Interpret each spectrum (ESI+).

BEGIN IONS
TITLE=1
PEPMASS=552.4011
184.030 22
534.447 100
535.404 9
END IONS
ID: Ion formula C28H59NO7P+; adduct and structure open. A better scan would help confirm this. Some main peaks are unassigned, so the spectrum may be mixed. Elutes at 1770 s.

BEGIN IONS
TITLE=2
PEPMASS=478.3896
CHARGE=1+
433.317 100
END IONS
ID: Candidate ion formulas, none certain: C29H52NO4+ (score 0.25, explains 63%). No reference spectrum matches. Elutes at 2467 s.

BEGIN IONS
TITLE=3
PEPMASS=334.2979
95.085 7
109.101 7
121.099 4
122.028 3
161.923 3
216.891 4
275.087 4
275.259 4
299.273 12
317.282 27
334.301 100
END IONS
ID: Low-mass fragments fit 109.101 C8H13+, 95.085 C7H11+. Formula: undetermined. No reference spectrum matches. Elutes at 1829 s.

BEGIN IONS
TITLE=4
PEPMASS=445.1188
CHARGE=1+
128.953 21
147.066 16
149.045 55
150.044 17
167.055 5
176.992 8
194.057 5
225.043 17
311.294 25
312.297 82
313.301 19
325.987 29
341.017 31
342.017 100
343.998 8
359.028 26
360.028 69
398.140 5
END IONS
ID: Likely metal adduct ion. Estimated probability 0.53. Elutes at 1630 s.

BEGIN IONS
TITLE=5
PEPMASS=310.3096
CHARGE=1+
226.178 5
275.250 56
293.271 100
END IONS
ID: Tentative composition C20H40NO+. Elutes at 1906 s.

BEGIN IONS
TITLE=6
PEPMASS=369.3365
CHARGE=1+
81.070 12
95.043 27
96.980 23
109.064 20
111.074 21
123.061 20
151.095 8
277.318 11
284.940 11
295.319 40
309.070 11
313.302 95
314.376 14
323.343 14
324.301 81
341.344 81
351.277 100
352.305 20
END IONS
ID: Low-mass fragments fit 81.070 C6H9+. Formula: undetermined. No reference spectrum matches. Elutes at 2333 s.

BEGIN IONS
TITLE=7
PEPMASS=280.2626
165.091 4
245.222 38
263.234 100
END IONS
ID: Tentative composition C18H34NO+. Elutes at 2452 s.

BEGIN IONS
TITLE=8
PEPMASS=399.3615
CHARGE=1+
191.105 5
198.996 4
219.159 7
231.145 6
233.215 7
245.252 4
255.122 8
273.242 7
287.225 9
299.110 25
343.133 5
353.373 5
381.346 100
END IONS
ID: Tentative composition C28H47O+. Elutes at 2581 s.

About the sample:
Sample origin: Homo sapiens
Mass spectrometer: LTQ Orbitrap Velos
Study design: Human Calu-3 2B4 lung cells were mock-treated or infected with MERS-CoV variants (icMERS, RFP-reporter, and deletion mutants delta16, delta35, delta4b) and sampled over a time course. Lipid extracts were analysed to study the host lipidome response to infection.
Sample: material: Calu-3 2B4 cells; treatment: mock infection; time: 18 hours; method: lipidomics, positive mode
Project: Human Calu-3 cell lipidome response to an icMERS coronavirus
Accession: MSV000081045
